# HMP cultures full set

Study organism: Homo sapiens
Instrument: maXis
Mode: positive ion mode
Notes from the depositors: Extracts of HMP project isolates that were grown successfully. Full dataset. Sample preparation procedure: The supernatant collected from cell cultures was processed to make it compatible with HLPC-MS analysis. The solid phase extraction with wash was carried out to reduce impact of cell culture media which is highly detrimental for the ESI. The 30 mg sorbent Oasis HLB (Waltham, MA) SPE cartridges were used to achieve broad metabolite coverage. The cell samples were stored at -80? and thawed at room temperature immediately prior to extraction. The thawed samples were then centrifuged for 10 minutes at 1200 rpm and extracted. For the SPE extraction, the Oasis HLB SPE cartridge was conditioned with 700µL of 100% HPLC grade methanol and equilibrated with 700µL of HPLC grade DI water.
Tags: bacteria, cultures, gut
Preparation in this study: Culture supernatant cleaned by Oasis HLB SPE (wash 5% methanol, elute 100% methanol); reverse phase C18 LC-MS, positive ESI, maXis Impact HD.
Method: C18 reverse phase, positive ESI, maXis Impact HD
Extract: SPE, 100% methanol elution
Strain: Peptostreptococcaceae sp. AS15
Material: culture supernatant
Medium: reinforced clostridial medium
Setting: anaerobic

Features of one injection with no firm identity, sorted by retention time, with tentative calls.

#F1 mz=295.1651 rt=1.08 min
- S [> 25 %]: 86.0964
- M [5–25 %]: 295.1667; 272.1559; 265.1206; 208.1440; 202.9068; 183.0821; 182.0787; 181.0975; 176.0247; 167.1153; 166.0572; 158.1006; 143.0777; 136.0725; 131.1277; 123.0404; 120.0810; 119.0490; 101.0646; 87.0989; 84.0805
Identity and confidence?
[M+H]+ of C15H22N2O4; a weak lead is Ile-Tyr, CCC(C)C(N)C(=O)NC(Cc1ccc(O)cc1)C(=O)O or something close to it. Likely class: Carboxylic acids and derivatives.
Peak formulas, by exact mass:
84.0805 C5H10N+
86.0964 C5H12N+
119.0490 C8H7O+
120.0810 C8H10N+
123.0404 C2H7N2O4+
181.0975 C9H13N2O2+
295.1667 precursor
Ranked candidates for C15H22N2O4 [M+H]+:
Ile-Tyr, CCC(C)C(N)C(=O)NC(Cc1ccc(O)cc1)C(=O)O, p=34%
H-Leu-Tyr-OH, CC(C)CC(N)C(=O)NC(Cc1ccc(O)cc1)C(=O)O, p=18%
not listed, p=48%

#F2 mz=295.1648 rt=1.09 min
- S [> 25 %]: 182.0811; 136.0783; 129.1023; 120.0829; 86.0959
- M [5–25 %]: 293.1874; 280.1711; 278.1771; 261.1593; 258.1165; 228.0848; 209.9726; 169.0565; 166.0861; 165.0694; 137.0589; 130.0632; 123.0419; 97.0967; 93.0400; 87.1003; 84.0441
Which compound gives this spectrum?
[M+H]+ of C15H22N2O4; a weak lead is H-Leu-Tyr-OH, CC(C)CC(N)C(=O)NC(Cc1ccc(O)cc1)C(=O)O or something close to it. Likely class: Carboxylic acids and derivatives.
Peak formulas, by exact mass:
84.0441 C4H6NO+
86.0959 C5H12N+
129.1023 C6H13N2O+
137.0589 C8H9O2+
165.0694 C13H9+
166.0861 C9H12NO2+
182.0811 C9H12NO3+
Ranked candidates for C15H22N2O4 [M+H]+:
H-Leu-Tyr-OH, CC(C)CC(N)C(=O)NC(Cc1ccc(O)cc1)C(=O)O, p=21%
Ile-Tyr, CCC(C)C(N)C(=O)NC(Cc1ccc(O)cc1)C(=O)O, p=6%
not listed, p=73%

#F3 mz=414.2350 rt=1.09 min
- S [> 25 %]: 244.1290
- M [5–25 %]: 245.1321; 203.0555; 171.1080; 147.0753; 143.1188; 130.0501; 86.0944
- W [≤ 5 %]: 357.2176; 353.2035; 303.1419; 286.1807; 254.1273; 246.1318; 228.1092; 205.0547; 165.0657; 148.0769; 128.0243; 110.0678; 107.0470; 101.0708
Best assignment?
C18H32N5O6+; most likely C18H31N5O6 as [M+H]+. No structure assigned. Likely class: Polypeptides. This scan alone may not settle the call.
Peak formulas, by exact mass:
130.0501 C5H8NO3+
147.0753 C5H11N2O3+
244.1290 C10H18N3O4+
Ranked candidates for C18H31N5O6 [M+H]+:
CCC(C)C(NC(=O)CN)C(=O)N1CCCC1C(=O)NC(CCC(N)=O)C(=O)O (in silico), p=10%
CC(C)CC(NC(=O)CN)C(=O)N1CCCC1C(=O)NC(CCC(N)=O)C(=O)O (in silico), p=5%
not listed, p=85%

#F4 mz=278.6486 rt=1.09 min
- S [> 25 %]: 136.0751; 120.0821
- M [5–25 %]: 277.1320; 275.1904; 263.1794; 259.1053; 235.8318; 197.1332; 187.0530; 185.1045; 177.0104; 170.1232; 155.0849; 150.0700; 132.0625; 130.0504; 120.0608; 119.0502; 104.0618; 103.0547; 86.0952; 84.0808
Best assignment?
No confident match or formula.

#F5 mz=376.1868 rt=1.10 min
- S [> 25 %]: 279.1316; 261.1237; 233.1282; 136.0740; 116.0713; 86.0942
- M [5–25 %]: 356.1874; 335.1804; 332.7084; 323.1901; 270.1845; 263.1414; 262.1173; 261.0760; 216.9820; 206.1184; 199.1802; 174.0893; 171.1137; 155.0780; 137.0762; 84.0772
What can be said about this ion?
Tentative composition C19H26N3O5+.
Peak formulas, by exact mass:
116.0713 C5H10NO2+
206.1184 C12H16NO2+
233.1282 C13H17N2O2+
261.0760 C14H13O5+
261.1237 C14H17N2O3+
262.1173 C13H16N3O3+
263.1414 C17H17N3+•
270.1845 C18H24NO+
279.1316 C14H19N2O4+ (C5H7NO lost)
Ranked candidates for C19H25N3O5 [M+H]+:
Pro-Tyr-Pro, O=C(NC(Cc1ccc(O)cc1)C(=O)N1CCCC1C(=O)O)C1CCCN1, p=25%
O=C(NC(Cc1ccccc1O)C(=O)N1CCCC1C(=O)O)C1CCCN1 (in silico), p=4%
O=C(NC(Cc1cccc(O)c1)C(=O)N1CCCC1C(=O)O)C1CCCN1 (in silico), p=4%
not listed, p=67%

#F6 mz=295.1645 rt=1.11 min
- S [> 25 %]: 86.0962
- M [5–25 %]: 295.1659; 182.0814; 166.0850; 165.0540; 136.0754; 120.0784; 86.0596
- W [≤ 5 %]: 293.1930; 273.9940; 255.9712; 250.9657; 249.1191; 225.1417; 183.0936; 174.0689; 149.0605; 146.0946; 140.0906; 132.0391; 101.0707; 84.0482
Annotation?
[M+H]+ of C15H22N2O4; a weak lead is H-Leu-Tyr-OH, CC(C)CC(N)C(=O)NC(Cc1ccc(O)cc1)C(=O)O or something close to it. Likely class: Carboxylic acids and derivatives.
Peak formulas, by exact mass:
86.0596 C4H8NO+
86.0962 C5H12N+
136.0754 C8H10NO+
165.0540 C9H9O3+
166.0850 C9H12NO2+
182.0814 C9H12NO3+
295.1659 precursor
Ranked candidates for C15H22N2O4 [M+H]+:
H-Leu-Tyr-OH, CC(C)CC(N)C(=O)NC(Cc1ccc(O)cc1)C(=O)O, p=52%
Ile-Tyr, CCC(C)C(N)C(=O)NC(Cc1ccc(O)cc1)C(=O)O, p=11%
not listed, p=37%

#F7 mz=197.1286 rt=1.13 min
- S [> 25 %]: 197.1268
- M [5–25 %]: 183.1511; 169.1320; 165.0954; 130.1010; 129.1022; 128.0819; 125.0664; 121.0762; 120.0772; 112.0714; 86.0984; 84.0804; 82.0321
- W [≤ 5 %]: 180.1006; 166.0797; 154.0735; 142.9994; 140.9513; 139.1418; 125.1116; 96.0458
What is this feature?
Tentative composition C10H17N2O2+.

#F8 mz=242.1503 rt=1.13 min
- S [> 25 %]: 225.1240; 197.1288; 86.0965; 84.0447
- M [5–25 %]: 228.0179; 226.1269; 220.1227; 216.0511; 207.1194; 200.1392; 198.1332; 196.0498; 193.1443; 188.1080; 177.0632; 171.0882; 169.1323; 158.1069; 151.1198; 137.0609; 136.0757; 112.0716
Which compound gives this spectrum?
Tentative composition C11H20N3O3+.
Peak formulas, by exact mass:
84.0447 C4H6NO+
86.0965 C5H12N+
136.0757 C8H10NO+
169.1323 C9H17N2O+ (C2H3NO2 lost)
197.1288 C10H17N2O2+ (CH3NO lost)
200.1392 C9H18N3O2+ (C2H2O lost)
225.1240 C11H17N2O3+ (NH3 lost)
Ranked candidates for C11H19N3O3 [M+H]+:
CC(C)CC1NC(=O)C(CCC(N)=O)NC1=O, p=18%
CC(C)CC(C(N)=O)N1C(=O)CCC1C(N)=O, p=6%
not listed, p=76%

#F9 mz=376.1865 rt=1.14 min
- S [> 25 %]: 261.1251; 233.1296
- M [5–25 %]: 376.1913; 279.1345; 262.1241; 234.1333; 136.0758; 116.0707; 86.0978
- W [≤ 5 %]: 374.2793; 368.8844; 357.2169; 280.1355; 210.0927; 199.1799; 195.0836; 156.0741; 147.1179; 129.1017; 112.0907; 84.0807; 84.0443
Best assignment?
[M+H]+ of C19H25N3O5; probably Pro-Tyr-Pro, O=C(NC(Cc1ccc(O)cc1)C(=O)N1CCCC1C(=O)O)C1CCCN1 or a near isomer.
Peak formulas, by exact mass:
116.0707 C5H10NO2+
129.1017 C6H13N2O+
136.0758 C8H10NO+
233.1296 C13H17N2O2+
261.1251 C17H15N3+•
279.1345 C14H19N2O4+ (C5H7NO lost)
Ranked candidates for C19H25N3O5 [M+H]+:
Pro-Tyr-Pro, O=C(NC(Cc1ccc(O)cc1)C(=O)N1CCCC1C(=O)O)C1CCCN1, p=72%
not listed, p=28%

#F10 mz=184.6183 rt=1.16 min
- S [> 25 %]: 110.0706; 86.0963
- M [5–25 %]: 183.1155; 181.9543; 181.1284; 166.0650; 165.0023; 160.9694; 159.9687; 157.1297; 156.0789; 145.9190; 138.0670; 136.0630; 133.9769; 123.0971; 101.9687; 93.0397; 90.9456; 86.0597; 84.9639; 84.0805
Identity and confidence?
Unassigned.

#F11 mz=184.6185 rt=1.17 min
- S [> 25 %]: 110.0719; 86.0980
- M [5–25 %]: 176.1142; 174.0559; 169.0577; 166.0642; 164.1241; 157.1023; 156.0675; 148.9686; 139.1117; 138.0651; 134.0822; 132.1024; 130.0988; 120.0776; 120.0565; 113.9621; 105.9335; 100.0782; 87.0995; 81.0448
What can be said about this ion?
Unknown.

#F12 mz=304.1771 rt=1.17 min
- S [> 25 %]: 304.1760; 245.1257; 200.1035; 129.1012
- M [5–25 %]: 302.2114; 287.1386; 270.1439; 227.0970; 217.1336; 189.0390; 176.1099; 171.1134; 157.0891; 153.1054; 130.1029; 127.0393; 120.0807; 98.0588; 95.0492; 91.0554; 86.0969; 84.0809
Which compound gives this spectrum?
[M+H]+ of C15H21N5O2; a weak lead is N=C(N)NCCCC1NC(=O)C(Cc2ccccc2)NC1=O or something close to it. Likely class: Carboxylic acids and derivatives. This scan alone may not settle the call.
Peak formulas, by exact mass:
84.0809 C5H10N+
86.0969 C5H12N+
95.0492 C6H7O+
98.0588 C5H8NO+
120.0807 C8H10N+
129.1012 C6H13N2O+
157.0891 C11H11N+•
171.1134 C8H15N2O2+
189.0390 C8H5N4O2+
200.1035 C11H12N4+•
217.1336 C13H17N2O+ (C2H5N3O lost)
245.1257 C12H15N5O+•
304.1760 precursor
Ranked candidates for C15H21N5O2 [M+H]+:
N=C(N)NCCCC1NC(=O)C(Cc2ccccc2)NC1=O, p=65%
not listed, p=35%

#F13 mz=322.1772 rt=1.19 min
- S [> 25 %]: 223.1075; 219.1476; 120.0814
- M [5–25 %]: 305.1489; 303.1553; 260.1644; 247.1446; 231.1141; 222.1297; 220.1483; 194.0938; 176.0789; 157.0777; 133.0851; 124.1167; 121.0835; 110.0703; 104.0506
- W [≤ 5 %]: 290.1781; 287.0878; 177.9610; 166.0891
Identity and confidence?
[M+H]+ of C16H23N3O4; probably Val-Phe-Gly, CC(C)C(N)C(=O)NC(Cc1ccccc1)C(=O)NCC(=O)O or a near isomer. Likely class: Polypeptides.
Peak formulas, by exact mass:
110.0703 C5H8N3+
120.0814 C8H10N+
219.1476 C13H19N2O+
223.1075 C11H15N2O3+ (C5H9NO lost)
247.1446 C14H19N2O2+ (C2H5NO2 lost)
305.1489 C16H21N2O4+ (NH3 lost)
Ranked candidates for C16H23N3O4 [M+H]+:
Val-Phe-Gly, CC(C)C(N)C(=O)NC(Cc1ccccc1)C(=O)NCC(=O)O, p=73%
not listed, p=27%

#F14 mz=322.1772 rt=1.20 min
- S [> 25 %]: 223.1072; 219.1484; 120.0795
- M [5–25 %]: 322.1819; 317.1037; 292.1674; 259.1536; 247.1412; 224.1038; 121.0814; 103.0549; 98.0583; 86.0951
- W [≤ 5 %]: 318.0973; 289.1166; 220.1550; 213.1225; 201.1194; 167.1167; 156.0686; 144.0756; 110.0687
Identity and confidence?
C16H24N3O4+; most likely C16H23N3O4 as [M+H]+. No structure assigned. This scan alone may not settle the call.
Peak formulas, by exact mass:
86.0951 C5H12N+
103.0549 C8H7+
120.0795 C8H10N+
144.0756 C5H10N3O2+
167.1167 C9H15N2O+
213.1225 C10H17N2O3+
219.1484 C13H19N2O+
223.1072 C11H15N2O3+ (C5H9NO lost)
Ranked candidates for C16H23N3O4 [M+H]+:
Val-Phe-Gly, CC(C)C(N)C(=O)NC(Cc1ccccc1)C(=O)NCC(=O)O, p=38%
Val-Gly-Phe, CC(C)C(N)C(=O)NCC(=O)NC(Cc1ccccc1)C(=O)O, p=4%
not listed, p=58%

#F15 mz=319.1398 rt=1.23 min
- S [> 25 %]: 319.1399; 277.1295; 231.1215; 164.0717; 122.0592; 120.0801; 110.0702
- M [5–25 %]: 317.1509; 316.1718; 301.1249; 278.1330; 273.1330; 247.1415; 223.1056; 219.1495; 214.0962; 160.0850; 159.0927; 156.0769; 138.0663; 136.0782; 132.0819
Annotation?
C15H19N4O4+; most likely C15H18N4O4 as [M+H]+. No structure assigned. Likely class: Carboxylic acids and derivatives.
Peak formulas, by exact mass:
110.0702 C5H8N3+
120.0801 C8H10N+
122.0592 C7H8NO+
138.0663 C6H8N3O+
156.0769 C6H10N3O2+
214.0962 C12H12N3O+
219.1495 C13H19N2O+ (C2N2O3 lost)
223.1056 C11H15N2O3+ (C4H4N2O lost)
247.1415 C14H19N2O2+ (CN2O2 lost)
273.1330 C14H17N4O2+ (CH2O2 lost)
277.1295 C13H17N4O3+ (C2H2O lost)
319.1399 precursor
Ranked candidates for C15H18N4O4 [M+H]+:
CC(=O)c1cccn1CCC(=O)NC(Cc1cnc[nH]1)C(=O)O (in silico), p=17%
not listed, p=83%

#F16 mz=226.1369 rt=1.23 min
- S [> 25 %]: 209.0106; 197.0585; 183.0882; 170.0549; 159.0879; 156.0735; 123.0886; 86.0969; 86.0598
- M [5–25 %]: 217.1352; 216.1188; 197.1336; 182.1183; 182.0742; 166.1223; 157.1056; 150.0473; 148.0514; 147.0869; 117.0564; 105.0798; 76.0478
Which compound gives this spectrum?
Small ions: 86.0969 C5H12N+.

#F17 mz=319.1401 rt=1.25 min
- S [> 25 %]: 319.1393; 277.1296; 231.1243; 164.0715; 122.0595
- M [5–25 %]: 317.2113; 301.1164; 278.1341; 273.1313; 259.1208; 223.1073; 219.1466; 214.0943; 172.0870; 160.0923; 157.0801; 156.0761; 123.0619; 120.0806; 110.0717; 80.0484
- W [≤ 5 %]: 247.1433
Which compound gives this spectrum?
C15H19N4O4+; most likely C15H18N4O4 as [M+H]+. No structure assigned. Likely class: Carboxylic acids and derivatives.
Peak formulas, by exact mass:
80.0484 C5H6N+
110.0717 C5H8N3+
120.0806 C8H10N+
122.0595 C7H8NO+
156.0761 C6H10N3O2+
172.0870 C10H10N3+
214.0943 C9H14N2O4+•
223.1073 C11H15N2O3+ (C4H4N2O lost)
231.1243 C12H15N4O+ (C3H4O3 lost)
247.1433 C14H19N2O2+ (CN2O2 lost)
277.1296 C13H17N4O3+ (C2H2O lost)
319.1393 precursor
Ranked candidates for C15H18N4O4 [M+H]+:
CC(=O)c1cccn1CCC(=O)NC(Cc1cnc[nH]1)C(=O)O (in silico), p=17%
not listed, p=83%

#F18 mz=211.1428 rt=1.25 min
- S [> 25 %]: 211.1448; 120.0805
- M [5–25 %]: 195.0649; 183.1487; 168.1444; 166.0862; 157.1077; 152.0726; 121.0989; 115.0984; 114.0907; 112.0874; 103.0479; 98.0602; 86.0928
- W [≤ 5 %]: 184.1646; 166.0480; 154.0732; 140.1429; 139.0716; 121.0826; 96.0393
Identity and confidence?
[M+H]+ of C11H18N2O2; a weak lead is Cyclo(proline-leucine), CC(C)CC1NC(=O)C2CCCN2C1=O or something close to it. This scan alone may not settle the call.
Peak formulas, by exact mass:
98.0602 C5H8NO+
120.0805 C8H10N+ (C3H9NO2 lost)
140.1429 C9H18N+ (C2HNO2 lost)
154.0732 C7H10N2O2+•
166.0862 C9H12NO2+ (C2H7N lost)
183.1487 C10H19N2O+ (CO lost)
211.1448 precursor
Ranked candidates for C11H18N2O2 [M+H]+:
Cyclo(proline-leucine), CC(C)CC1NC(=O)C2CCCN2C1=O, p=52%
not listed, p=48%

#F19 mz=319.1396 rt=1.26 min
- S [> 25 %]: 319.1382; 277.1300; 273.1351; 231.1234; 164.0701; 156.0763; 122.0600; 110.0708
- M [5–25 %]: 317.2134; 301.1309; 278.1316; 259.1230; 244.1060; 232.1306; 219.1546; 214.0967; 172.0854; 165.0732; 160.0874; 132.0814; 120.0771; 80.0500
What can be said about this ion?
C15H19N4O4+; most likely C15H18N4O4 as [M+H]+. No structure assigned. Likely class: Carboxylic acids and derivatives.
Peak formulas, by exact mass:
80.0500 C5H6N+
110.0708 C5H8N3+
120.0771 C3H10N3O2+
122.0600 C7H8NO+
132.0814 C9H10N+
156.0763 C6H10N3O2+
160.0874 C9H10N3+
164.0701 C9H10NO2+
172.0854 C10H10N3+
214.0967 C12H12N3O+
231.1234 C12H15N4O+ (C3H4O3 lost)
244.1060 C13H14N3O2+ (C2H5NO2 lost)
273.1351 C14H17N4O2+ (CH2O2 lost)
301.1309 C15H17N4O3+ (H2O lost)
319.1382 precursor
Ranked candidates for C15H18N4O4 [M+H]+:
CC(=O)c1cccn1CCC(=O)NC(Cc1cnc[nH]1)C(=O)O (in silico), p=17%
not listed, p=83%

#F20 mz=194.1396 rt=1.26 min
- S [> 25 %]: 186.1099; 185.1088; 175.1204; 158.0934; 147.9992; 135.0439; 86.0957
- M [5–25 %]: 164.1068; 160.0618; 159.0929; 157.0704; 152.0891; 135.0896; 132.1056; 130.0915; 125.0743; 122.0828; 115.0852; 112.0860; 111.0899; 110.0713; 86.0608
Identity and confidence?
Tentative composition C8H20NO4+. This scan alone may not settle the call.

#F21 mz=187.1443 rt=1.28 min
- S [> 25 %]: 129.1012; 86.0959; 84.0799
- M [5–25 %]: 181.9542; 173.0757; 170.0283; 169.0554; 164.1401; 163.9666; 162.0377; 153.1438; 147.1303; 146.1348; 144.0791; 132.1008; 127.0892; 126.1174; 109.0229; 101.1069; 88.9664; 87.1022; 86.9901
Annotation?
C9H19N2O2+; most likely C9H18N2O2 as [M+H]+. No structure assigned. This scan alone may not settle the call.
Peak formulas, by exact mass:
84.0799 C5H10N+
86.0959 C5H12N+
101.1069 C5H13N2+ (C4H6O2 lost)
129.1012 C6H13N2O+ (C3H6O lost)
132.1008 C6H14NO2+ (C3H5N lost)

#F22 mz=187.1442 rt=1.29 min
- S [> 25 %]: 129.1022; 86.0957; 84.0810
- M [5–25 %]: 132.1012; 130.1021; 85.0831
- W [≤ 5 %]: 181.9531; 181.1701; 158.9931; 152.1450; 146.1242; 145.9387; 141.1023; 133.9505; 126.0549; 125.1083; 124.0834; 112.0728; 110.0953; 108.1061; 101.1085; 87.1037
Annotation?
C9H19N2O2+; most likely C9H18N2O2 as [M+H]+. No structure assigned.
Peak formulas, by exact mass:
84.0810 C5H10N+
86.0957 C5H12N+
129.1022 C6H13N2O+ (C3H6O lost)
132.1012 C6H14NO2+ (C3H5N lost)
